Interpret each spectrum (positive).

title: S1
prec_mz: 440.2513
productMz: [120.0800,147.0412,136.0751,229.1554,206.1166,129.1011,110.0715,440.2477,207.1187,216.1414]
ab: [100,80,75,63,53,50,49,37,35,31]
Ion formula probably C25H34N3O4+. This scan alone may not settle the call. Retention time: 232 s.
Fragment ions: m/z 110.0715 C5H8N3+; m/z 120.0800 C8H10N+; m/z 129.1011 C6H13N2O+; m/z 136.0751 C8H10NO+; m/z 206.1166 C12H16NO2+

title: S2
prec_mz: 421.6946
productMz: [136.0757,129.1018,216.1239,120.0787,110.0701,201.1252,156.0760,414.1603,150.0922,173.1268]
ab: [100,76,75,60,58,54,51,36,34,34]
Fragments with one fitting formula: 156.0760 C6H10N3O2+, 136.0757 C8H10NO+, 110.0701 C5H8N3+. Possible markers: 136.0757 (tyrosine immonium), 110.0701 (histidine immonium). Retention time: 198 s.

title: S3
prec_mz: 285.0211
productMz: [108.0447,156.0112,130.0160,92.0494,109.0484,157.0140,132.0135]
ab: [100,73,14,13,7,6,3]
[M+H]+ of C10H9ClN4O2S, probably Sulfachloropyridazine, Nc1ccc(S(=O)(=O)Nc2ccc(Cl)nn2)cc1. Class: Benzene and substituted derivatives. Retention time: 212 s.
Fragment ions: m/z 92.0494 C6H6N+ (piece *c1ccc(N)cc1); m/z 108.0447 C6H6NO+; m/z 130.0160 C4H5ClN3+ (piece *Nc1ccc(Cl)nn1); m/z 156.0112 C6H6NO2S+ (piece *S(=O)(=O)c1ccc(N)cc1)
Chance of each structure for C10H9ClN4O2S [M+H]+: 0.89 Sulfachloropyridazine, Nc1ccc(S(=O)(=O)Nc2ccc(Cl)nn2)cc1; 0.04 Sulfaclozine, Nc1ccc(S(=O)(=O)Nc2cncc(Cl)n2)cc1; 0.07 not listed

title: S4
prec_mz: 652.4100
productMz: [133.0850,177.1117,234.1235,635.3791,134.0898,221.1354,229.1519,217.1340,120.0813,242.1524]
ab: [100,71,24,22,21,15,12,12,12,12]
[M+NH4]+ of C28H58O15, probably HO-PEG14-OH, OCCOCCOCCOCCOCCOCCOCCOCCOCCOCCOCCOCCOCCOCCO. Class: Organooxygen compounds. Retention time: 251 s.
Fragment ions: m/z 133.0850 C6H13O3+ (piece *CCOCCOCCO); m/z 177.1117 C8H17O4+ (piece *CCOCCOCCOCCO); m/z 234.1235 C14H18O3+•; m/z 242.1524 C16H20NO+
Chance of each structure for C28H58O15 [M+NH4]+: 0.85 HO-PEG14-OH, OCCOCCOCCOCCOCCOCCOCCOCCOCCOCCOCCOCCOCCOCCO; 0.15 not listed

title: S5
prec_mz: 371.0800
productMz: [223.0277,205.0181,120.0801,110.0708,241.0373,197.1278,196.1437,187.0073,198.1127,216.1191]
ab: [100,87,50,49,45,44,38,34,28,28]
Fragments with one fitting formula: 120.0801 C8H10N+, 110.0708 C5H8N3+. Possible markers: 120.0801 (phenylalanine immonium), 110.0708 (histidine immonium). Retention time: 203 s.

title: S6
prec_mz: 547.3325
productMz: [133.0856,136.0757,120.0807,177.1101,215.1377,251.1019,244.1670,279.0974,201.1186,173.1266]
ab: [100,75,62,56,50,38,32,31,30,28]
Fragments with one fitting formula: 136.0757 C8H10NO+, 133.0856 C6H13O3+, 120.0807 C8H10N+. Possible markers: 136.0757 (tyrosine immonium), 133.0856 (polyethylene glycol unit), 120.0807 (phenylalanine immonium). Retention time: 235 s.

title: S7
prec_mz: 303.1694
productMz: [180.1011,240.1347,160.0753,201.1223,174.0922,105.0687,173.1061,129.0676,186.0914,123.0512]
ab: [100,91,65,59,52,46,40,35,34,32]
Ion formula probably C17H23N2O3+. Retention time: 256 s.

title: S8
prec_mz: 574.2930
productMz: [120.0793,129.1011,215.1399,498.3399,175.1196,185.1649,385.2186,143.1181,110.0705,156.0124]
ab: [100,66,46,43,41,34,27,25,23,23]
Fragments with one fitting formula: 143.1181 C7H15N2O+, 110.0705 C5H8N3+. Possible markers: 110.0705 (histidine immonium). Retention time: 221 s.

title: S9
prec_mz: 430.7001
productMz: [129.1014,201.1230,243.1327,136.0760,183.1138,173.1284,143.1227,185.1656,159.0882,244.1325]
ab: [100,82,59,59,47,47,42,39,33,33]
Fragments with one fitting formula: 136.0760 C8H10NO+. Possible markers: 136.0760 (tyrosine immonium). Retention time: 196 s.

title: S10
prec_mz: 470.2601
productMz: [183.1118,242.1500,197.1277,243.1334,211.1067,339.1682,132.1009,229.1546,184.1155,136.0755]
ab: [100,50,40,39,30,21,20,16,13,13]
C21H36N5O7+; most likely C21H35N5O7 as [M+H]+. No structure assigned. Retention time: 239 s.
Fragment ions: m/z 132.1009 C6H14NO2+; m/z 136.0755 C8H10NO+; m/z 183.1118 C9H15N2O2+; m/z 197.1277 C10H17N2O2+; m/z 211.1067 C10H15N2O3+; m/z 229.1546 C11H21N2O3+; m/z 242.1500 C11H20N3O3+; m/z 243.1334 C11H19N2O4+
Chance of each structure for C21H35N5O7 [M+H]+: 0.08 CC(C)CC(NC(=O)C(CCC(N)=O)NC(=O)C(NC(=O)C1CCC(=O)N1)C(C)C)C(=O)O (in silico); 0.07 CCC(C)C(NC(=O)C(CCC(N)=O)NC(=O)C(NC(=O)C1CCC(=O)N1)C(C)C)C(=O)O (in silico); 0.85 not listed

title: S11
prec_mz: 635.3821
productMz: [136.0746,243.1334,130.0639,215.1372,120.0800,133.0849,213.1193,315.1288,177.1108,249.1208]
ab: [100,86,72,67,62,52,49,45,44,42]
Fragments with one fitting formula: 130.0639 C9H8N+, 120.0800 C8H10N+. Possible markers: 130.0639 (indole methylene), 120.0800 (phenylalanine immonium). Retention time: 251 s.

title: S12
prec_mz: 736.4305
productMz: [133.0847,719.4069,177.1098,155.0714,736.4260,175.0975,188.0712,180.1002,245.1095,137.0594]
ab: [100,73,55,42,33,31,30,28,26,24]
Ion formula probably C32H66NO17+. This scan alone may not settle the call. Retention time: 257 s.
Fragment ions: m/z 133.0847 C6H13O3+; m/z 137.0594 C8H9O2+; m/z 188.0712 C11H10NO2+; m/z 719.4069 C32H63O17+; m/z 736.4260 C32H66NO17+ (precursor)

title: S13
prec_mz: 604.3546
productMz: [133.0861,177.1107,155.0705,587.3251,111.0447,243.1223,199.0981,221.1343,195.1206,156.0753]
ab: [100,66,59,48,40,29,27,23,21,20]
Ion formula probably C26H54NO14+. Retention time: 233 s.
Fragment ions: m/z 111.0447 C6H7O2+; m/z 133.0861 C6H13O3+; m/z 155.0705 C8H11O3+; m/z 177.1107 C8H17O4+; m/z 199.0981 C13H13NO+•; m/z 243.1223 C12H19O5+; m/z 587.3251 C26H51O14+

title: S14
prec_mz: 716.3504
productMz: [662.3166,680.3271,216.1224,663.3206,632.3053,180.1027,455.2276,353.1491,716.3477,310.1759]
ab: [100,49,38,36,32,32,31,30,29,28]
Neutral losses: 2 H2O to 680.3271, 3 H2O to 662.3166. Retention time: 198 s.

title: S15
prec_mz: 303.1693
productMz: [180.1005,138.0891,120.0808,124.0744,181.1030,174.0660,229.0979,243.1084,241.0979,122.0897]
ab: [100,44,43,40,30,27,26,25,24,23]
Ion formula probably C17H23N2O3+. Some main peaks are unassigned, so the spectrum may be mixed. Retention time: 253 s.

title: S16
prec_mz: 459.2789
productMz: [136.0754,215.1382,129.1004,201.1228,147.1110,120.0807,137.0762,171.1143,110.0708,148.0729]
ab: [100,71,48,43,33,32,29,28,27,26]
Fragments with one fitting formula: 120.0807 C8H10N+, 110.0708 C5H8N3+. Possible markers: 120.0807 (phenylalanine immonium), 110.0708 (histidine immonium). Retention time: 217 s.

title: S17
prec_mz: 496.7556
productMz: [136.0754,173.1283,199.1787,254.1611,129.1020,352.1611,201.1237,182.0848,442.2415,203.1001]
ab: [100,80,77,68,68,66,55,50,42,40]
Fragments with one fitting formula: 136.0754 C8H10NO+, 129.1020 C6H13N2O+. Possible markers: 136.0754 (tyrosine immonium). Retention time: 216 s.

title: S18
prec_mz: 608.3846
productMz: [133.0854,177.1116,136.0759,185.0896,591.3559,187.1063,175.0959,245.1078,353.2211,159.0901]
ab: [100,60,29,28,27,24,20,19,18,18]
The ion is C26H58NO14+. This scan alone may not settle the call. Retention time: 244 s.

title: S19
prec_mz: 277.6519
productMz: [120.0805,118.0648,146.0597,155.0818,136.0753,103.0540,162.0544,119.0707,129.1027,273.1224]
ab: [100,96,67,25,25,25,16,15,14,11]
No annotation. Retention time: 209 s.

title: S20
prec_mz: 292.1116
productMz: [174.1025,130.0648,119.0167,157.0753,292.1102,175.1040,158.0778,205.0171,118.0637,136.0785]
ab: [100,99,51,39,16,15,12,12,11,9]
Ion formula probably C14H18N3O2S+. Retention time: 213 s.
Fragment ions: m/z 119.0167 C4H7O2S+; m/z 130.0648 C9H8N+; m/z 157.0753 C10H9N2+; m/z 174.1025 C10H12N3+; m/z 292.1102 C14H18N3O2S+ (precursor)
Chance of each structure for C14H17N3O2S [M+H]+: 0.28 Fasudil, O=S(=O)(c1cccc2cnccc12)N1CCCNCC1; 0.72 not listed

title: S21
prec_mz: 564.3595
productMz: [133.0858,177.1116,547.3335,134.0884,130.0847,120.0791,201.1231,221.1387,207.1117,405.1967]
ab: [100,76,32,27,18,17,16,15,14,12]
[M+NH4]+ of C24H50O13, probably dodecaethylene glycol, OCCOCCOCCOCCOCCOCCOCCOCCOCCOCCOCCOCCO. Class: Organooxygen compounds. Retention time: 234 s.
Fragment ions: m/z 133.0858 C6H13O3+ (piece *CCOCCOCCO); m/z 177.1116 C8H17O4+ (piece *CCOCCOCCOCCO); m/z 221.1387 C10H21O5+ (piece *CCOCCOCCOCCOCCO); m/z 405.1967 C15H33O12+; m/z 547.3335 C24H51O13+
Chance of each structure for C24H50O13 [M+NH4]+: 0.81 dodecaethylene glycol, OCCOCCOCCOCCOCCOCCOCCOCCOCCOCCOCCOCCO; 0.19 not listed

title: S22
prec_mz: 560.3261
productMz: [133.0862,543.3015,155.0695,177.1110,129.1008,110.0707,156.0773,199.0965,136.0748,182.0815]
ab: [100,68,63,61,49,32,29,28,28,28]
The ion is C24H50NO13+. This scan alone may not settle the call. Retention time: 224 s.
Fragment ions: m/z 133.0862 C6H13O3+; m/z 155.0695 C8H11O3+; m/z 177.1110 C8H17O4+; m/z 182.0815 C9H12NO3+; m/z 199.0965 C10H15O4+; m/z 543.3015 C24H47O13+

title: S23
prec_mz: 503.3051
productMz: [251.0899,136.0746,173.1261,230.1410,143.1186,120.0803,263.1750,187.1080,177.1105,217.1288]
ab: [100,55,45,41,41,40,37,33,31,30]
Fragments with one fitting formula: 120.0803 C8H10N+. Possible markers: 120.0803 (phenylalanine immonium). Retention time: 226 s.

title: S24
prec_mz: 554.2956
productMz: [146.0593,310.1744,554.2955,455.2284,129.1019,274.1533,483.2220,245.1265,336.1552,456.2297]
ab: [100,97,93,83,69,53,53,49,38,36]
Unknown. Retention time: 208 s.

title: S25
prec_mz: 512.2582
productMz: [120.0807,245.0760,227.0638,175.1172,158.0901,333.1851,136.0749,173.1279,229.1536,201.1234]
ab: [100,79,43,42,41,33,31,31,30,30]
Fragments with one fitting formula: 120.0807 C8H10N+. Possible markers: 120.0807 (phenylalanine immonium). Retention time: 248 s.

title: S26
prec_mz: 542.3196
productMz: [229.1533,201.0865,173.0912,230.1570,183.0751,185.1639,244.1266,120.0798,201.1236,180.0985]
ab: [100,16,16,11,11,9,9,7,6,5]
C25H44N5O8+; most likely C25H43N5O8 as [M+H]+. No structure assigned. Class: Polypeptides. This scan alone may not settle the call. Retention time: 246 s.
Fragment ions: m/z 120.0798 C8H10N+; m/z 173.0912 C7H13N2O3+; m/z 183.0751 C8H11N2O3+; m/z 185.1639 C10H21N2O+; m/z 201.0865 C8H13N2O4+; m/z 201.1236 C9H17N2O3+; m/z 229.1533 C11H21N2O3+

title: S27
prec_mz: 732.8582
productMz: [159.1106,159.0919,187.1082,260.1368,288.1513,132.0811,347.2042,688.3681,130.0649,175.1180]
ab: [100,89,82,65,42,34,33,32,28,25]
Fragments with one fitting formula: 132.0811 C9H10N+, 130.0649 C9H8N+. Possible markers: 130.0649 (indole methylene). Retention time: 209 s.

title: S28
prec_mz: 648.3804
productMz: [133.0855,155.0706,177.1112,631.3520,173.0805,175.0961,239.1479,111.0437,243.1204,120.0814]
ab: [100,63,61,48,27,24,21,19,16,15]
C28H58NO15+; most likely C28H54O15 as [M+NH4]+. No structure assigned. Retention time: 242 s.
Fragment ions: m/z 111.0437 C6H7O2+; m/z 133.0855 C6H13O3+; m/z 155.0706 C8H11O3+; m/z 173.0805 C8H13O4+; m/z 175.0961 C8H15O4+; m/z 177.1112 C8H17O4+; m/z 239.1479 C10H23O6+; m/z 631.3520 C28H55O15+
Chance of each structure for C28H54O15 [M+NH4]+: 0.08 OCCOCCOCCOCCOCCOCCOC1COC2C(OCCOCCOCCOCCOCCO)COC12 (in silico); 0.05 O=C(O)CCCCC(=O)OCCOCCOCCOCCOCCOCCOCCOCCOCCOCCOCCO; 0.87 not listed

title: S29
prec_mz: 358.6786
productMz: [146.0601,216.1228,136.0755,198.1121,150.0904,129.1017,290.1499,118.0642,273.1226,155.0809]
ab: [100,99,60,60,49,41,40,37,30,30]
Fragments with one fitting formula: 136.0755 C8H10NO+, 118.0642 C8H8N+. Possible markers: 136.0755 (tyrosine immonium). Retention time: 198 s.

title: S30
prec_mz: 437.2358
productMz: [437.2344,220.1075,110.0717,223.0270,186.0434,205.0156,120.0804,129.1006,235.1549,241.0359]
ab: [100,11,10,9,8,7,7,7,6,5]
Fragments with one fitting formula: 120.0804 C8H10N+. Possible markers: 120.0804 (phenylalanine immonium). Retention time: 204 s.

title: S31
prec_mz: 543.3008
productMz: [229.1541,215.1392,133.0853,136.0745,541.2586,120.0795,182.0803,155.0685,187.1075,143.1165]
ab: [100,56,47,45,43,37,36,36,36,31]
Unassigned. Retention time: 225 s.

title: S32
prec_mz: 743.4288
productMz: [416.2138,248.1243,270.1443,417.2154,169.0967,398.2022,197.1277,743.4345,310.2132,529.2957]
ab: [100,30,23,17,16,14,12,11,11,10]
C33H59N8O11+; most likely C33H58N8O11 as [M+H]+. No structure assigned. Class: Polypeptides. Retention time: 218 s.
Fragment ions: m/z 169.0967 C8H13N2O2+; m/z 197.1277 C10H17N2O2+; m/z 743.4345 C33H59N8O11+ (precursor)

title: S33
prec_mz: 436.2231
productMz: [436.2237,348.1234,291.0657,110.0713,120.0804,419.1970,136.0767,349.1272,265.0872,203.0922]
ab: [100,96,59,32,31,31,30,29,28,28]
Ion formula probably C25H30N3O4+. Retention time: 240 s.
Fragment ions: m/z 110.0713 C5H8N3+; m/z 120.0804 C8H10N+; m/z 291.0657 C18H11O4+; m/z 348.1234 C21H18NO4+; m/z 419.1970 C25H27N2O4+; m/z 436.2237 C25H30N3O4+ (precursor)
Chance of each structure for C25H29N3O4 [M+H]+: 0.27 Milveterol, O=CNc1cc(C(O)CNCCc2ccc(NCC(O)c3ccccc3)cc2)ccc1O; 0.73 not listed

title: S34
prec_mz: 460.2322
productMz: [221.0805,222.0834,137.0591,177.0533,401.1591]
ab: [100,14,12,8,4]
Ion formula probably C25H34NO7+. Retention time: 261 s.
Fragment ions: m/z 137.0591 C8H9O2+; m/z 177.0533 C10H9O3+; m/z 221.0805 C12H13O4+; m/z 401.1591 C22H25O7+
Chance of each structure for C25H34NO7 [M]+: 0.11 COc1cc(CC(CO)Oc2ccc(C=CC(=O)OCC[N+](C)(C)C)cc2OC)ccc1O (in silico); 0.89 not listed

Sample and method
Organisms in the study include: Homo sapiens, Rattus norvegicus
Instrument: maXis
Preparation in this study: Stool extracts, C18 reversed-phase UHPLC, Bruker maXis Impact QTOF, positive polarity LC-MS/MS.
Material: stool
Method: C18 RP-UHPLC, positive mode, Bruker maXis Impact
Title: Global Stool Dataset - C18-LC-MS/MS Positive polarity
Keywords: Stool
